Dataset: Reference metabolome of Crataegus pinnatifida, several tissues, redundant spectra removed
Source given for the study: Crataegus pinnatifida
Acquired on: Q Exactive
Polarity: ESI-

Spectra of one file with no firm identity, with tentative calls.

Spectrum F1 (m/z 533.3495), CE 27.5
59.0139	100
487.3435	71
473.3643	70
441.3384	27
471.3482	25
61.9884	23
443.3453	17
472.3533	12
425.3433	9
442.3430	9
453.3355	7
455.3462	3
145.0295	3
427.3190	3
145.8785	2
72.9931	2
Neutral losses: CH2O2 to 487.3435. Ranked ion formulas (unconfirmed): C32H45N4O3-, score 0.50. Under C32H45N4O3-: peaks explained: 487.3435 C31H43N4O-, 471.3482 C31H43N4-, 59.0139 C2H3O2-. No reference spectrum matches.

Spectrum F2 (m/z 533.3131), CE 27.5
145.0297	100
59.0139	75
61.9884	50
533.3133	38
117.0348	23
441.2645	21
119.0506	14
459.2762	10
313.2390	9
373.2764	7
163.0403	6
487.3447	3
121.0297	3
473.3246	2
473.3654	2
Small ions: 59.0139 C2H3O2-. Ranked ion formulas (unconfirmed): C31H41N4O4-, score 0.32. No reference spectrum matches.

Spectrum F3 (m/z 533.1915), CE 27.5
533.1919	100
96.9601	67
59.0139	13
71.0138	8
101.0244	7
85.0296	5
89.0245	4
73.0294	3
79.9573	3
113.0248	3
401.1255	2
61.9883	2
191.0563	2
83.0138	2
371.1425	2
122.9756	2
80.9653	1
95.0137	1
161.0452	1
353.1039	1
Small ions: 101.0244 C4H5O3-, 89.0245 C3H5O3-, 85.0296 C4H5O2-, 71.0138 C3H3O2-, 59.0139 C2H3O2-. No confident formula. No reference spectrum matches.

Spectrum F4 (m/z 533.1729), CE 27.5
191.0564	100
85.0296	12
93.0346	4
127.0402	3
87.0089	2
Ion formula probably C19H33O17-. Confidence 0.82.
Peak formulas, by exact mass: 85.0296 = C4H5O2-; 191.0564 = C7H11O6-

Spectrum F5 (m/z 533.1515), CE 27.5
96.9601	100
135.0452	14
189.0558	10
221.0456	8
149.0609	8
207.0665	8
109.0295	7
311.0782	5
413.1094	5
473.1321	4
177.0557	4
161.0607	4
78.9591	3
Small ions: 109.0295 C6H5O2-. Ranked ion formulas (unconfirmed): C23H33O10S2-, score 0.09. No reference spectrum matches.

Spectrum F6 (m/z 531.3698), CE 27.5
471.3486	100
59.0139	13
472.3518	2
Ion formula probably C32H51O6-. Confidence 0.76.
Peak formulas, by exact mass: 59.0139 = C2H3O2-; 471.3486 = C30H47O4- (loss of C2H4O2)

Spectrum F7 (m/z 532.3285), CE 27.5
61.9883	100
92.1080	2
Ranked ion formulas (unconfirmed): C30H46NO7-, score 0.43. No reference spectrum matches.

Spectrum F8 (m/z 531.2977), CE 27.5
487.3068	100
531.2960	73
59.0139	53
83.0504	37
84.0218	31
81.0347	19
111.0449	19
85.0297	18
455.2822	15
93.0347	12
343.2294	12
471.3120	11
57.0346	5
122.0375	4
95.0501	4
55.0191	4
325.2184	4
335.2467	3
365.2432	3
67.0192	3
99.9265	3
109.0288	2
Small ions: 111.0449 C6H7O2-, 93.0347 C6H5O-, 85.0297 C4H5O2-, 83.0504 C5H7O-, 81.0347 C5H5O-, 59.0139 C2H3O2-, 57.0346 C3H5O-. Ranked ion formulas (unconfirmed): C31H39N4O4-, score 0.20. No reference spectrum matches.

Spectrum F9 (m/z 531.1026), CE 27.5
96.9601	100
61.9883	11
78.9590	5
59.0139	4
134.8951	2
Likely inorganic or metal-containing ion. Confidence 0.80.

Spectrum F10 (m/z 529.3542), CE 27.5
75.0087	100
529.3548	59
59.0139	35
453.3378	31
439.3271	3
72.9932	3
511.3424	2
Ion formula probably C32H49O6-. Confidence 0.83.
Peak formulas, by exact mass: 59.0139 = C2H3O2-; 75.0087 = C2H3O3-; 453.3378 = C30H45O3- (loss of C2H4O3); 529.3548 = C32H49O6- precursor

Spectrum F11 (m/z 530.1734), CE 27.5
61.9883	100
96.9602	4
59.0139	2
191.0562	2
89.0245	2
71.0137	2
Ranked ion formulas (unconfirmed): C19H32NO16-, score 0.70; C20H36NO11S2-, score 0.13. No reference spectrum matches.

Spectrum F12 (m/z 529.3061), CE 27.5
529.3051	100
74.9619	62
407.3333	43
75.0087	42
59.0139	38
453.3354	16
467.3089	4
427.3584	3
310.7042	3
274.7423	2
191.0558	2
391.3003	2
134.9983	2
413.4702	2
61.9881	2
Small ions: 75.0087 C2H3O3-, 59.0139 C2H3O2-. No confident formula. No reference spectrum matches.

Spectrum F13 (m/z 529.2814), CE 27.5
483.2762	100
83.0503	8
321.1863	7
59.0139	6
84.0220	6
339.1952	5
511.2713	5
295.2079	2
Neutral losses: CH2O2 to 483.2762. Ranked ion formulas (unconfirmed): C30H41O8-, score 0.66; C31H37N4O4-, score 0.30. Under C30H41O8-: assigned ions: 511.2713 C30H39O7-, 483.2762 C29H39O6-, 321.1863 C22H25O2-, 83.0503 C5H7O-, 59.0139 C2H3O2-. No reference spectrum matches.

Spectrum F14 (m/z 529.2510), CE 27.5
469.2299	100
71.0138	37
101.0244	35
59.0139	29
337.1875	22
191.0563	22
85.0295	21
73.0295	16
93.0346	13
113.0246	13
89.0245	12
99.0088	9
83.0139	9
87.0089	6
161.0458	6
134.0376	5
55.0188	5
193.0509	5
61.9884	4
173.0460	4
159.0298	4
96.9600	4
Ion formula probably C22H41O14-. Class: Fatty Acyls. Confidence 0.78.
Peak formulas, by exact mass: 55.0188 = C3H3O-; 59.0139 = C2H3O2-; 71.0138 = C3H3O2-; 73.0295 = C3H5O2-; 83.0139 = C4H3O2-; 85.0295 = C4H5O2-; 87.0089 = C3H3O3-; 89.0245 = C3H5O3-; 93.0346 = C6H5O-; 99.0088 = C4H3O3-; 101.0244 = C4H5O3-; 113.0246 = C5H5O3-; 159.0298 = C6H7O5-; 161.0458 = C6H9O5-; 173.0460 = C7H9O5-; 191.0563 = C7H11O6-; 193.0509 = C10H9O4-; 337.1875 = C15H29O8- (loss of C7H12O6); 469.2299 = C20H37O12- (loss of C2H4O2)

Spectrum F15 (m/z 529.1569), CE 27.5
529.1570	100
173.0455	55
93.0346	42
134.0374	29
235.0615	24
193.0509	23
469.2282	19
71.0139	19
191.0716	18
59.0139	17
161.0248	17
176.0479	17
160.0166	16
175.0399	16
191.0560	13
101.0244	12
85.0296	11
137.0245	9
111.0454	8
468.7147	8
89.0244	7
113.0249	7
Ion formula probably C23H29O14-. Confidence 0.59.
Peak formulas, by exact mass: 59.0139 = C2H3O2-; 71.0139 = C3H3O2-; 85.0296 = C4H5O2-; 89.0244 = C3H5O3-; 93.0346 = C6H5O-; 101.0244 = C4H5O3-; 111.0454 = C6H7O2-; 113.0249 = C5H5O3-; 134.0374 = C8H6O2-•; 137.0245 = C7H5O3-; 161.0248 = C9H5O3-; 173.0455 = C7H9O5-; 175.0399 = C10H7O3-; 176.0479 = C10H8O3-•; 191.0560 = C7H11O6-; 191.0716 = C11H11O3-; 193.0509 = C10H9O4-; 235.0615 = C12H11O5-; 529.1570 = C23H29O14- precursor

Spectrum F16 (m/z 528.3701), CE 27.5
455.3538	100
Ranked ion formulas (unconfirmed): C32H50NO5-, score 0.24. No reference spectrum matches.

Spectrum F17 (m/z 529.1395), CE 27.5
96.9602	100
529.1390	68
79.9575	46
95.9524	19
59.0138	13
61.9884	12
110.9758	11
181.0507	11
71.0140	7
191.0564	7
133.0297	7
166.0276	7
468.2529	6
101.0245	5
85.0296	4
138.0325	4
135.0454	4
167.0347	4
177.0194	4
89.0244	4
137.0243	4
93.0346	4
Small ions: 101.0245 C4H5O3-, 71.0140 C3H3O2-, 59.0138 C2H3O2-. Ranked ion formulas (unconfirmed): C24H25N4O8S-, score 0.21. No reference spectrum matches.

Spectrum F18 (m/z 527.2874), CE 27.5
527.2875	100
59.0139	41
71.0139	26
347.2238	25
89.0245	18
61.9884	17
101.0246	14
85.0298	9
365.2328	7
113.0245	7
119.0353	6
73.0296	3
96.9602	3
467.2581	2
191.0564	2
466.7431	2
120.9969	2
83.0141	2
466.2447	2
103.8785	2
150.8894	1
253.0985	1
Neutral losses: C6H12O6 to 347.2238. Small ions: 119.0353 C4H7O4-, 113.0245 C5H5O3-, 101.0246 C4H5O3-, 89.0245 C3H5O3-, 85.0298 C4H5O2-, 73.0296 C3H5O2-, 71.0139 C3H3O2-, 59.0139 C2H3O2-. Ranked ion formulas (unconfirmed): C28H39N4O6-, score 0.32. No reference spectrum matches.

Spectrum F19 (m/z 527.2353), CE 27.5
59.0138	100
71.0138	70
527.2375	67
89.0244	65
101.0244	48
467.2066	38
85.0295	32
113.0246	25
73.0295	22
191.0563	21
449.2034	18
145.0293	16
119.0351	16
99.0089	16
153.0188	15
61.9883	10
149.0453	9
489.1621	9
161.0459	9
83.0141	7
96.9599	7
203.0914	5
Likely formula C21H38O12 ([M+HCOO]-, ion C22H39O14-). Confidence 0.86.
Peak formulas, by exact mass: 59.0138 = C2H3O2-; 71.0138 = C3H3O2-; 73.0295 = C3H5O2-; 83.0141 = C4H3O2-; 85.0295 = C4H5O2-; 89.0244 = C3H5O3-; 99.0089 = C4H3O3-; 101.0244 = C4H5O3-; 113.0246 = C5H5O3-; 119.0351 = C4H7O4-; 145.0293 = C9H5O2-; 149.0453 = C5H9O5-; 153.0188 = C7H5O4-; 161.0459 = C6H9O5-; 191.0563 = C7H11O6-; 449.2034 = C20H33O11- (loss of C2H6O3); 527.2375 = C22H39O14- precursor

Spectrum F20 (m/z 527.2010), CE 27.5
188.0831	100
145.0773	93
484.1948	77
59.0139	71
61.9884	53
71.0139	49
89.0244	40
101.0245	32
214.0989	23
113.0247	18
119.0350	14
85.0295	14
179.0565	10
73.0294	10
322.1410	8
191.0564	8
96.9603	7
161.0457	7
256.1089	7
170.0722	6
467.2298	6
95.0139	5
Neutral losses: HNCO to 484.1948. Small ions: 170.0722 C10H8N3-, 161.0457 C6H9O5-, 145.0773 C9H9N2-, 119.0350 C4H7O4-, 113.0247 C5H5O3-, 101.0245 C4H5O3-, 89.0244 C3H5O3-, 85.0295 C4H5O2-, 73.0294 C3H5O2-, 71.0139 C3H3O2-, 59.0139 C2H3O2-. Ranked ion formulas (unconfirmed): C23H27N8O7-, score 0.12. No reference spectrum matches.

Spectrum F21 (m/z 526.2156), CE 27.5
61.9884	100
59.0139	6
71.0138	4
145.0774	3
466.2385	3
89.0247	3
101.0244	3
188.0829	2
Small ions: 59.0139 C2H3O2-. No confident formula. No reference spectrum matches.

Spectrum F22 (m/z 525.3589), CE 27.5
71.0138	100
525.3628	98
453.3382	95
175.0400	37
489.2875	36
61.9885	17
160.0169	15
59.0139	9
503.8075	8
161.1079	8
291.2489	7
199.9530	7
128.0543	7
Ranked ion formulas (unconfirmed): C33H49O5-, score 0.65. Under C33H49O5-: fragments: 453.3382 C30H45O3-, 175.0400 C10H7O3-, 71.0138 C3H3O2-, 59.0139 C2H3O2-. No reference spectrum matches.
